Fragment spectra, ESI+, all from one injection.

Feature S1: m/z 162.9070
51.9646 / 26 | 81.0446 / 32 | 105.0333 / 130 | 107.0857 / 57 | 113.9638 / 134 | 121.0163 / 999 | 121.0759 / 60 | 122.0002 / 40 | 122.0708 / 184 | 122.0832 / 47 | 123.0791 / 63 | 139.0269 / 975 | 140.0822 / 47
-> No annotation. RT 5.6 min.

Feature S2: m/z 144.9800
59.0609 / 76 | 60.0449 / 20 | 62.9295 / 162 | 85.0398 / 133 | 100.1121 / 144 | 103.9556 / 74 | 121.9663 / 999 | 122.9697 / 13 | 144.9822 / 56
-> Reads as inorganic or metal-containing ion. This scan alone may not settle the call. RT 5.6 min.

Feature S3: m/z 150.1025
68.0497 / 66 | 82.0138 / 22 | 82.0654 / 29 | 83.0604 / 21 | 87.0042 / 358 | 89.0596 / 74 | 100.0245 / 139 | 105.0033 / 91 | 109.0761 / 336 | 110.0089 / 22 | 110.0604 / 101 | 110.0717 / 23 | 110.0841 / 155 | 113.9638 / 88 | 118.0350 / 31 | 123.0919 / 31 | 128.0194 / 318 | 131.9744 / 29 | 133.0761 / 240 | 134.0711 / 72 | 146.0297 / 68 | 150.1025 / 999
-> Composition C8H12N3+; not identified further. This scan alone may not settle the call. RT 5.6 min.

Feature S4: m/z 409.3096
57.0704 / 208 C4H9+ | 59.0497 / 60 C3H7O+ | 69.0703 / 492 C5H9+ | 81.0702 / 184 C6H9+ | 83.0856 / 235 C6H11+ | 89.0599 / 166 | 95.0855 / 169 C7H11+ | 97.1007 / 50 C7H13+ | 103.0755 / 144 C5H11O2+ | 109.1013 / 119 C8H13+ | 121.1013 / 49 C9H13+ | 123.1164 / 77 C9H15+ | 135.1171 / 55 C10H15+ | 143.0817 / 53 | 173.0967 / 44 C12H13O+ | 201.1272 / 50 C14H17O+ | 209.1378 / 128 | 267.1735 / 106 C19H23O+ | 284.1775 / 272 C19H24O2+• | 285.1828 / 110 | 391.3003 / 56 C28H39O+ | 409.3091 / 999 C28H41O2+ (precursor)
-> Best ion formula, uncertain: C28H41O2+. This scan alone may not settle the call. RT 5.6 min.

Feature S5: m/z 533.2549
58.0655 / 43 C3H8N+ | 59.0609 / 999 C2H7N2+ | 69.0703 / 44 C5H9+ | 75.0854 / 35 | 80.9482 / 92 | 81.0702 / 76 C6H9+ | 95.0857 / 53 C7H11+ | 107.0859 / 48 C8H11+ | 149.1327 / 48 C11H17+ | 199.1021 / 45 | 447.3493 / 60 | 515.2431 / 330 C33H31N4O2+ | 533.2546 / 612 C33H33N4O3+ (precursor)
-> Ion C33H33N4O3+, likely [M+H]+ of C33H32N4O3; structure open. This scan alone may not settle the call. RT 5.6 min.

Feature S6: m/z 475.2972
57.0704 / 131 C4H9+ | 81.0706 / 26 | 95.0859 / 30 | 101.0716 / 10 | 109.1016 / 23 | 121.1018 / 13 | 147.1173 / 12 | 149.1331 / 10 | 251.0469 / 678 C12H12O4P+ | 252.0507 / 43 | 307.1091 / 627 C16H20O4P+ | 308.1146 / 38 | 363.1727 / 999 C20H28O4P+ | 364.1762 / 90 | 419.2350 / 174 C24H36O4P+ | 420.2388 / 14
-> Tentatively bis(2,4-ditert-butylphenyl) hydrogen phosphate, CC(C)(C)c1ccc(OP(=O)(O)Oc2ccc(C(C)(C)C)cc2C(C)(C)C)c(C(C)(C)C)c1 (C28H43O4P, [M+H]+). Class: Organic phosphoric acids and derivatives. RT 5.6 min.
Candidates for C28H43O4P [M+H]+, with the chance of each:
- bis(2,4-ditert-butylphenyl) hydrogen phosphate, CC(C)(C)c1ccc(OP(=O)(O)Oc2ccc(C(C)(C)C)cc2C(C)(C)C)c(C(C)(C)C)c1 (0.58)
- something else (0.42)

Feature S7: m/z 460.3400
57.0704 / 64 C4H9+ | 69.0702 / 114 C5H9+ | 80.9481 / 450 | 81.0701 / 97 C6H9+ | 82.9453 / 103 | 83.0857 / 52 C6H11+ | 85.0647 / 73 C5H9O+ | 95.0854 / 185 C7H11+ | 99.1225 / 53 | 107.0854 / 67 C8H11+ | 109.1013 / 332 C8H13+ | 111.0805 / 60 C7H11O+ | 119.0856 / 130 C9H11+ | 121.1013 / 90 C9H13+ | 135.1172 / 68 C10H15+ | 137.1332 / 77 C10H17+ | 147.1168 / 67 C11H15+ | 151.1473 / 55 C11H19+ | 177.1629 / 56 C13H21+ | 195.1382 / 999 C12H19O2+ | 275.1176 / 55 | 387.2539 / 111 C24H35O4+
-> Ion C28H46NO4+, likely [M+NH4]+ of C28H42O4; structure open. RT 5.6 min.

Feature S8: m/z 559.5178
57.0703 / 27 C4H9+ | 59.0497 / 23 C3H7O+ | 59.0610 / 27 C2H7N2+ | 80.9479 / 114 | 81.0701 / 31 C6H9+ | 89.0598 / 107 | 101.0710 / 59 C4H9N2O+ | 253.8731 / 29 | 379.7359 / 28 | 428.0838 / 28 | 559.5187 / 999 C34H68N2NaO2+ (precursor)
-> Composition C34H68N2NaO2+; not identified further. This ion alone may not settle the call. RT 5.6 min.

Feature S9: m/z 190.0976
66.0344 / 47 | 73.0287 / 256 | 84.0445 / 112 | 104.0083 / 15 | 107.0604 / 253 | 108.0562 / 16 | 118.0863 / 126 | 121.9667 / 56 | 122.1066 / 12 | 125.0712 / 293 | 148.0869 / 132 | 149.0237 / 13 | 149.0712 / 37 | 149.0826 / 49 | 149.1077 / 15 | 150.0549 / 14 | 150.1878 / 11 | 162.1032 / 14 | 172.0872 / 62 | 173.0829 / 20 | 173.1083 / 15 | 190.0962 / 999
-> Mass differences fit H2O to 172.0872, C2H2O to 148.0869. Small ions: 107.0604 C6H7N2+, 84.0445 C4H6NO+, 66.0344 C4H4N+. RT 5.7 min.

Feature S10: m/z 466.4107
57.0704 / 198 C4H9+ | 69.0705 / 26 | 71.0859 / 287 C5H11+ | 73.0290 / 84 C3H5O2+ | 73.0653 / 35 | 81.0705 / 24 | 83.0859 / 46 C6H11+ | 85.1014 / 171 C6H13+ | 89.0598 / 999 | 95.0858 / 39 | 97.1014 / 45 C7H13+ | 101.0715 / 26 | 109.1018 / 43 C8H13+ | 133.0861 / 583 | 151.0973 / 23 | 177.1128 / 107 | 195.1234 / 44 C8H19O5+ | 239.1493 / 306 C10H23O6+ | 284.8152 / 35 | 351.7268 / 21 | 447.3504 / 37 | 449.3857 / 151 C25H53O6+
-> [M+NH4]+ of C25H52O6; a weak lead is CCCCCCCCCCCCCCCOCCOCCOCCOCCOCCO or something close to it. RT 5.7 min.
Candidates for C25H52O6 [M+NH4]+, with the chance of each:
- CCCCCCCCCCCCCCCOCCOCCOCCOCCOCCO (0.57)
- something else (0.43)

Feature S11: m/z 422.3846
57.0704 / 382 C4H9+ | 69.0703 / 46 C5H9+ | 71.0859 / 356 C5H11+ | 73.0286 / 137 C3H5O2+ | 80.9480 / 46 | 81.0701 / 49 C6H9+ | 83.0857 / 35 | 85.1014 / 234 C6H13+ | 89.0599 / 999 | 93.0698 / 28 | 95.0858 / 84 C7H11+ | 97.1011 / 29 | 107.0701 / 38 | 109.1013 / 91 C8H13+ | 121.1008 / 33 | 133.0861 / 529 | 151.0964 / 39 | 177.1127 / 106 | 195.1229 / 640 C8H19O5+ | 196.1270 / 24 | 405.3100 / 22 | 405.3575 / 130 C23H49O5+
-> [M+NH4]+ of C23H48O5; a weak lead is 2-[2-[2-(2-pentadecoxyethoxy)ethoxy]ethoxy]ethanol, CCCCCCCCCCCCCCCOCCOCCOCCOCCO or something close to it. RT 5.7 min.
Candidates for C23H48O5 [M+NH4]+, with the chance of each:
- 2-[2-[2-(2-pentadecoxyethoxy)ethoxy]ethoxy]ethanol, CCCCCCCCCCCCCCCOCCOCCOCCOCCO (0.70)
- something else (0.30)

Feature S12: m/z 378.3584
57.0704 / 295 C4H9+ | 69.0704 / 24 | 71.0858 / 268 C5H11+ | 73.0288 / 294 C3H5O2+ | 80.9484 / 32 | 83.0860 / 24 | 85.1013 / 201 C6H13+ | 89.0598 / 999 | 95.0856 / 41 C7H11+ | 97.1009 / 24 | 99.1163 / 23 | 107.0704 / 27 | 109.1013 / 34 | 123.1171 / 25 | 133.0771 / 24 | 133.0857 / 147 | 151.0966 / 782 C6H15O4+ | 179.0921 / 29 | 215.2569 / 26 | 256.2375 / 23 | 337.1832 / 23 | 361.3328 / 30
-> [M+NH4]+ of C21H44O4; a weak lead is 2-[2-(2-pentadecoxyethoxy)ethoxy]ethanol, CCCCCCCCCCCCCCCOCCOCCOCCO or something close to it. RT 5.7 min.
Candidates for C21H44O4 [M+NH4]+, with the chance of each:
- 2-[2-(2-pentadecoxyethoxy)ethoxy]ethanol, CCCCCCCCCCCCCCCOCCOCCOCCO (0.70)
- something else (0.30)

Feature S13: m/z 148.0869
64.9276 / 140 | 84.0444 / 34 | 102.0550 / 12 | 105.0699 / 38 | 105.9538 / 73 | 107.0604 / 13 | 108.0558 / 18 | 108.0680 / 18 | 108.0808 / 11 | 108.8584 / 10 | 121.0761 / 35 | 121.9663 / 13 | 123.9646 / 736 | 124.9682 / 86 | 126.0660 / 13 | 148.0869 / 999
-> Composition C8H10N3+; not identified further. This scan alone may not settle the call. RT 5.7 min.

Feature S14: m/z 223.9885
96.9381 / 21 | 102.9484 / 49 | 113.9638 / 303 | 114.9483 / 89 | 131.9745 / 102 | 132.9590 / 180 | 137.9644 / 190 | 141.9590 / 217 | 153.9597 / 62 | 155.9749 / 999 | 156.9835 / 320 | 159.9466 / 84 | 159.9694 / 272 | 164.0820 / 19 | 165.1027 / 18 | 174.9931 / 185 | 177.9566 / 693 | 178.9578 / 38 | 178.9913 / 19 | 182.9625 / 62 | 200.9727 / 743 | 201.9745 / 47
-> Reads as inorganic or metal-containing ion. RT 5.7 min.

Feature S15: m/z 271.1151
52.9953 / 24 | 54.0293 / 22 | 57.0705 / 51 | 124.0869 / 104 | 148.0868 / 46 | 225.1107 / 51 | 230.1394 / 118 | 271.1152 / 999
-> Reads as inorganic or metal-containing ion. This scan alone may not settle the call. RT 5.7 min.

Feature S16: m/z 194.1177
58.0656 / 199 C3H8N+ | 89.0597 / 13 | 107.0493 / 28 C7H7O+ | 135.0442 / 598 C8H7O2+ | 135.0918 / 24 | 136.0477 / 22 | 136.0870 / 16 | 152.0818 / 19 | 152.1181 / 14 | 176.0824 / 12 | 194.1175 / 999 C11H16NO2+ (precursor)
-> Ion C11H16NO2+, likely [M]+ of C11H16NO2; structure open. RT 5.8 min.
Candidates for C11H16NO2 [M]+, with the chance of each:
- (4-carboxyphenyl)methyl-trimethylazanium, C[N+](C)(C)Cc1ccc(C(=O)O)cc1 (0.57)
- (3-carboxyphenyl)methyl-trimethylazanium, C[N+](C)(C)Cc1cccc(C(=O)O)c1 (0.06)
- something else (0.37)

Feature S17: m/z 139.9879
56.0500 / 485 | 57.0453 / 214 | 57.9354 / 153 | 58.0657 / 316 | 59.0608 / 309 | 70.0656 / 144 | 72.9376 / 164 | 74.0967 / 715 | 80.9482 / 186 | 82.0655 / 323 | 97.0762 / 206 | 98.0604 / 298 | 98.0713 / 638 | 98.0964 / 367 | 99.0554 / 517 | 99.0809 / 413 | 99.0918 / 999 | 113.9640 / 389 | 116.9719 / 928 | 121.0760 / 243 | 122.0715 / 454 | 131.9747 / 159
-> No confident match or formula. RT 5.8 min.

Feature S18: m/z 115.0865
55.0547 / 66 C4H7+ | 56.0500 / 314 C3H6N+ | 58.0656 / 27 | 59.0609 / 361 C2H7N2+ | 60.0449 / 94 C2H6NO+ | 62.0243 / 41 | 67.0295 / 84 C3H3N2+ | 69.0703 / 37 | 70.0655 / 215 C4H8N+ | 71.0294 / 803 | 72.0282 / 170 | 72.0811 / 349 C4H10N+ | 73.0400 / 36 | 73.0763 / 999 C3H9N2+ | 74.0603 / 168 C3H8NO+ | 74.0968 / 54 | 79.0545 / 27 | 80.0346 / 182 | 81.0334 / 27 | 98.0965 / 92 | 100.0244 / 30 | 115.0867 / 98 C5H11N2O+ (precursor)
-> Ion C5H11N2O+, likely [M+H]+ of C5H10N2O; structure open. RT 5.8 min.
Candidates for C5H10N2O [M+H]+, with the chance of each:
- N-(1-aminopropylidene)acetamide, CCC(N)=NC(C)=O (0.06)
- N-ethanimidoyl-N-methylacetamide, CC(=N)N(C)C(C)=O (0.05)
- something else (0.89)

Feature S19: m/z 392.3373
57.0704 / 222 C4H9+ | 59.0496 / 17 | 69.0703 / 24 | 71.0858 / 242 C5H11+ | 73.0287 / 999 C3H5O2+ | 74.0322 / 26 | 83.0858 / 18 | 85.1013 / 125 C6H13+ | 89.0599 / 306 | 133.0861 / 64 | 149.0236 / 472 | 150.0270 / 124 | 151.0964 / 308 C6H15O4+ | 161.0810 / 19 | 167.0343 / 32 | 179.0917 / 125 C7H15O5+ | 180.0329 / 23 | 347.3184 / 19 | 368.1436 / 21
-> Ion C21H46NO5+, likely [M+NH4]+ of C21H42O5; structure open. RT 5.8 min.
Candidates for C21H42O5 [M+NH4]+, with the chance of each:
- CCCCCCCCCCCCCCOCCOCCOCCOC=O (in silico) (0.19)
- something else (0.81)

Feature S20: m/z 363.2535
51.0538 / 45 | 56.0797 / 41 | 57.0704 / 922 C4H9+ | 73.0290 / 71 C3H5O2+ | 80.9482 / 124 | 82.9450 / 93 | 149.0235 / 999 C8H5O3+ | 177.2234 / 53 | 184.8896 / 192 | 237.0117 / 61 | 252.0622 / 56 | 272.0855 / 58 | 300.1625 / 59
-> Best ion formula, uncertain: C22H35O4+. RT 5.8 min.
Candidates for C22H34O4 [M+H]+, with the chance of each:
- Diisoheptyl phthalate, CC(C)CCCCOC(=O)c1ccccc1C(=O)OCCCCC(C)C (0.24)
- Diheptyl phthalate, CCCCCCCOC(=O)c1ccccc1C(=O)OCCCCCCC (0.07)
- something else (0.69)

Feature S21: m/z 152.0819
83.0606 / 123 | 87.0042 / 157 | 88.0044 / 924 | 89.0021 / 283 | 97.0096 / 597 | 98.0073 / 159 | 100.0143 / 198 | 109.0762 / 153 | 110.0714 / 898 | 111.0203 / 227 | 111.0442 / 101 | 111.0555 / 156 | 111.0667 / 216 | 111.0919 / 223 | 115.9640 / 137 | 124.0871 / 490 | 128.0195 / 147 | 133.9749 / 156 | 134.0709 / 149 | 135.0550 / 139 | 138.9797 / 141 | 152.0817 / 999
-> Best ion formula, uncertain: C7H10N3O+. RT 5.8 min.

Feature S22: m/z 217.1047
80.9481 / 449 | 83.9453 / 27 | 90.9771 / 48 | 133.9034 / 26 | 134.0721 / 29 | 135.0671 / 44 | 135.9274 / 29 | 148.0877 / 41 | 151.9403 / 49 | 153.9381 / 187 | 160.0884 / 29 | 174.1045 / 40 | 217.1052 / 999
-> Reads as inorganic or metal-containing ion. This scan alone may not settle the call. RT 5.8 min.

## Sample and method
Source given for the study: environmental samples
MS platform: Q Exactive
Preparation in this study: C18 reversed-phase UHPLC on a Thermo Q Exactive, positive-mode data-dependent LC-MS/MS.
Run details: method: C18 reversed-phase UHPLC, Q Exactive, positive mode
Dataset: EMP 500 Metabolomics
Accession: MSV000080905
